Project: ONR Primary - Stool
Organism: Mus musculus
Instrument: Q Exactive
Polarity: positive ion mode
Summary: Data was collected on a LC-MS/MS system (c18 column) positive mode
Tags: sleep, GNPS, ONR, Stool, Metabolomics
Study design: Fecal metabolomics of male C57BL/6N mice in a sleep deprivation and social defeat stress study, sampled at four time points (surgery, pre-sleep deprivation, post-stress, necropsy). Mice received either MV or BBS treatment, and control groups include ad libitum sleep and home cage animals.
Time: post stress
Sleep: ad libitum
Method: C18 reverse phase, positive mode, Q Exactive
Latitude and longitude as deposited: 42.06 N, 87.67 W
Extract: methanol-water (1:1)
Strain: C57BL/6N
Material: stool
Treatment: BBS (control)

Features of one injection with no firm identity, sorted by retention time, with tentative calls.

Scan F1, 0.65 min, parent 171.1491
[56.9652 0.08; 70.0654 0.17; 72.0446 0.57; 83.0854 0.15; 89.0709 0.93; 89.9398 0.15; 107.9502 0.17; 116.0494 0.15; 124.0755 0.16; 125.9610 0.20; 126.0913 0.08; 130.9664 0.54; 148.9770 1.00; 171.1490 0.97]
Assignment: Ion formula probably C9H19N2O+.

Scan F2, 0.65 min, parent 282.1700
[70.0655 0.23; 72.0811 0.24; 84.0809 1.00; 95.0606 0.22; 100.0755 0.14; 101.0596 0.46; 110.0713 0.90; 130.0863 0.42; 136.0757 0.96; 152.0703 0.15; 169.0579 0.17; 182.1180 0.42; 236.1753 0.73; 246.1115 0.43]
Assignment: Fragments with one fitting formula: 152.0703 C8H10NO2+, 136.0757 C8H10NO+, 130.0863 C6H12NO2+, 110.0713 C5H8N3+, 101.0596 C5H9O2+, 100.0755 C5H10NO+, 95.0606 C5H7N2+, 84.0809 C5H10N+, 72.0811 C4H10N+, 70.0655 C4H8N+. Possible markers: 136.0757 (tyrosine immonium), 110.0713 (histidine immonium), 84.0809 (lysine or pipecolate immonium).

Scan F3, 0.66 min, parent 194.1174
[58.0656 0.19 "C3H8N+"; 80.0496 0.02; 84.0808 0.02; 91.0546 0.01; 107.0489 0.02 "C7H7O+ loss of C4H9NO"; 131.0493 0.02; 135.0439 0.53 "C8H7O2+ loss of C3H9N"; 136.0472 0.02; 148.0753 0.02; 148.1121 0.10 "C10H14N+ loss of CH2O2"; 149.0594 0.03 "C9H9O2+ loss of C2H7N"; 165.0642 0.01; 188.9245 0.02; 194.1173 1.00 "C11H16NO2+ precursor"]
Assignment: Tentatively (4-carboxyphenyl)methyl-trimethylazanium, C[N+](C)(C)Cc1ccc(C(=O)O)cc1 or a related isomer (C11H16NO2, [M]+).
Structure candidates for C11H16NO2 [M]+, most likely first: (4-carboxyphenyl)methyl-trimethylazanium, C[N+](C)(C)Cc1ccc(C(=O)O)cc1, p=48%; (3-carboxyphenyl)methyl-trimethylazanium, C[N+](C)(C)Cc1cccc(C(=O)O)c1, p=6%; other, p=46%

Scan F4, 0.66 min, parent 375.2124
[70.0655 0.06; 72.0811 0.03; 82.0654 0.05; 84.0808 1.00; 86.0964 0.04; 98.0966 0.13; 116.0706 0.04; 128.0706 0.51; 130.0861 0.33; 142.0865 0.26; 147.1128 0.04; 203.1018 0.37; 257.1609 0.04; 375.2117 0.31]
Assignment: Formula candidates: C17H31N2O7+ (93% of fragment height). Top candidate: [M+H]+ of C17H30N2O7. Assuming C17H31N2O7+: fragment formulas: 203.1018 C8H15N2O4+, 142.0865 C7H12NO2+, 130.0861 C6H12NO2+, 128.0706 C6H10NO2+, 116.0706 C5H10NO2+, 98.0966 C6H12N+, 86.0964 C5H12N+, 84.0808 C5H10N+, 82.0654 C5H8N+, 70.0655 C4H8N+.

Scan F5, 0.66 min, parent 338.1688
[70.0652 0.05 "C4H8N+"; 84.0808 0.26 "C5H10N+"; 116.0707 0.05 "C5H10NO2+"; 130.0861 0.06 "C6H12NO2+"; 131.0346 0.04 "C5H7O4+"; 196.1493 0.04; 208.1331 0.06 "C12H18NO2+"; 232.1084 0.10 "C12H14N3O2+"; 333.9776 0.05; 338.1685 1.00 "C14H25N3NaO5+ precursor"]
Assignment: Ion formula probably C14H25N3NaO5+. Another ion of the same compound would help confirm this.

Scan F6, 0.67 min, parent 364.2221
[81.1092 0.05; 84.0810 0.27 "C5H10N+"; 86.0348 0.25; 93.0702 0.08 "C7H9+"; 110.0717 0.07 "C5H8N3+"; 121.1013 0.13 "C9H13+"; 149.0965 0.07 "C10H13O+"; 156.0772 0.07 "C6H10N3O2+"; 167.1069 0.51 "C10H15O2+"; 278.1128 0.11 "C13H16N3O4+ loss of C6H14"; 318.2186 0.20 "C18H28N3O2+ loss of CH2O2"; 326.6884 0.05; 342.4036 0.06; 364.2236 1.00 "C19H30N3O4+ precursor"]
Assignment: Ion formula probably C19H30N3O4+. A better scan would help confirm this.

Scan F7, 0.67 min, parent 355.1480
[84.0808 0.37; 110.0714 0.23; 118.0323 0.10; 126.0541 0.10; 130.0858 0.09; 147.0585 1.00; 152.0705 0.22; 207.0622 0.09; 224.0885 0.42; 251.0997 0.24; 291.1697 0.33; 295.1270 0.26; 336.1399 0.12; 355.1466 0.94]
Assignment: Precursor loses C2H4O2 to 295.1270. Fragments with one fitting formula: 152.0705 C8H10NO2+, 110.0714 C5H8N3+, 84.0808 C5H10N+. Possible markers: 110.0714 (histidine immonium), 84.0808 (lysine or pipecolate immonium).

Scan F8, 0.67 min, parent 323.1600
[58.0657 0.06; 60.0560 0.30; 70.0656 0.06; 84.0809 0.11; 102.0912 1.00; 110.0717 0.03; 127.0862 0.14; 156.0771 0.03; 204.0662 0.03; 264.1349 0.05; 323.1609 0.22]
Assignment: Fragments with one fitting formula: 127.0862 C6H11N2O+, 102.0912 C5H12NO+, 84.0809 C5H10N+, 70.0656 C4H8N+, 58.0657 C3H8N+.

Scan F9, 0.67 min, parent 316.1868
[70.0653 0.06 "C4H8N+"; 84.0809 0.24 "C5H10N+"; 86.0601 1.00 "C4H8NO+"; 86.0964 0.07 "C5H12N+"; 104.0705 0.06 "C4H10NO2+"; 110.0600 0.41 "C6H8NO+"; 128.0704 0.30 "C6H10NO2+"; 130.0860 0.06 "C6H12NO2+"; 133.0317 0.07; 152.0707 0.38 "C8H10NO2+"; 154.0863 0.16 "C8H12NO2+"; 172.0966 0.87 "C8H14NO3+"; 189.1231 0.29 "C8H17N2O3+"; 316.1844 0.19 "C14H26N3O5+ precursor"]
Assignment: Ion formula probably C14H26N3O5+. A better scan would help confirm this.

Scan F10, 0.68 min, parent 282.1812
[55.0547 0.03 "C4H7+"; 84.0810 0.12 "C5H10N+"; 95.0603 0.13 "C5H7N2+"; 109.1013 0.04 "C8H13+"; 110.0713 0.59 "C5H8N3+"; 112.0871 0.08 "C5H10N3+"; 130.0865 0.04 "C6H12NO2+"; 152.0710 0.03 "C8H10NO2+"; 156.0767 0.19 "C6H10N3O2+"; 169.0586 0.04; 208.1564 0.03; 221.1647 0.03 "C13H21N2O+ loss of CH3NO2"; 236.1754 0.56 "C13H22N3O+ loss of CH2O2"; 282.1810 1.00 "C14H24N3O3+ precursor"]
Assignment: Likely 3-(1H-imidazol-5-yl)-2-(octanoylamino)propanoic acid, CCCCCCCC(=O)NC(Cc1cnc[nH]1)C(=O)O or a close isomer (C14H23N3O3, [M+H]+). Likely class: Carboxylic acids and derivatives.
Structure candidates for C14H23N3O3 [M+H]+, most likely first: 3-(1H-imidazol-5-yl)-2-(octanoylamino)propanoic acid, CCCCCCCC(=O)NC(Cc1cnc[nH]1)C(=O)O, p=21%; other, p=79%

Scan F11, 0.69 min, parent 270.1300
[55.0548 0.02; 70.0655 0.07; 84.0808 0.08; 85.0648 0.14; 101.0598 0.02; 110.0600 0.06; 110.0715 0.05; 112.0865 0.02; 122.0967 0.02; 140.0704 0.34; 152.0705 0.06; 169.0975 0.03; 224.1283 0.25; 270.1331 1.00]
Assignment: Fragments with one fitting formula: 101.0598 C5H9O2+, 85.0648 C5H9O+, 84.0808 C5H10N+, 70.0655 C4H8N+, 55.0548 C4H7+. Possible markers: 84.0808 (lysine or pipecolate immonium), 70.0655 (proline immonium).

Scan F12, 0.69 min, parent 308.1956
[70.0657 0.07 "C4H8N+"; 84.0449 0.04 "C4H6NO+"; 84.0811 0.28 "C5H10N+"; 102.0914 0.21 "C5H12NO+"; 122.0722 0.05; 130.0867 0.06 "C6H12NO2+"; 137.1069 0.13 "C8H13N2+"; 150.0548 0.05 "C8H8NO2+"; 155.1073 0.05 "C9H15O2+"; 186.0587 0.06; 191.7762 0.05; 264.2065 0.08 "C15H26N3O+ loss of CO2"; 308.1956 1.00 "C16H26N3O3+ precursor"]
Assignment: Ion formula probably C16H26N3O3+. A better scan would help confirm this.

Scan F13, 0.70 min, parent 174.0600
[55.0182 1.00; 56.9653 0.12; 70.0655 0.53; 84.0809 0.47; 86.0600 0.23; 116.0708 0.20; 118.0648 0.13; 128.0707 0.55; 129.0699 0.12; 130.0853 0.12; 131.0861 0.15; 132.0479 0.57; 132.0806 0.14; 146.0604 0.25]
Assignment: Fragments with one fitting formula: 128.0707 C6H10NO2+, 116.0708 C5H10NO2+, 86.0600 C4H8NO+, 84.0809 C5H10N+, 70.0655 C4H8N+, 55.0182 C3H3O+. Possible markers: 84.0809 (lysine or pipecolate immonium), 70.0655 (proline immonium).

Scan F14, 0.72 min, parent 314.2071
[70.0655 0.13 "C4H8N+"; 71.0856 0.02; 81.0699 0.02; 83.0603 0.07 "C4H7N2+"; 84.0806 0.08 "C5H10N+"; 95.0602 0.10 "C5H7N2+"; 110.0601 0.27 "C6H8NO+"; 110.0712 1.00 "C5H8N3+"; 112.0865 0.04; 124.0754 0.02; 152.0705 0.20 "C8H10NO2+"; 156.0767 0.60 "C6H10N3O2+"; 268.1648 0.09 "C13H22N3O3+ loss of C2H6O"; 314.2062 0.87 "C15H28N3O4+ precursor"]
Assignment: Ion C15H28N3O4+, likely [M+H]+ of C15H27N3O4; structure open. A better scan would help confirm this.

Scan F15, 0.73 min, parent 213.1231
[70.0654 1.00 "C4H8N+"; 72.0810 0.16 "C4H10N+"; 84.0811 0.19 "C5H10N+"; 86.0962 0.35 "C5H12N+"; 88.0757 0.11 "C4H10NO+"; 112.0393 0.08 "C5H6NO2+"; 114.0556 0.05 "C5H8NO2+ loss of C5H9NO"; 116.0709 0.24 "C5H10NO2+ loss of C5H7NO"; 140.0706 0.05 "C7H10NO2+ loss of C3H7NO"; 168.0655 0.06 "C8H10NO3+ loss of C2H7N"; 184.0969 0.32 "C9H14NO3+ loss of CH3N"; 185.1002 0.10; 196.0975 0.06 "C10H14NO3+ loss of NH3"; 213.1237 0.35 "C10H17N2O3+ precursor"]
Assignment: Tentatively Pro-Pro, O=C(O)C1CCCN1C(=O)C1CCCN1 or a related isomer (C10H16N2O3, [M+H]+).
Structure candidates for C10H16N2O3 [M+H]+, most likely first: Pro-Pro, O=C(O)C1CCCN1C(=O)C1CCCN1, p=53%; other, p=47%
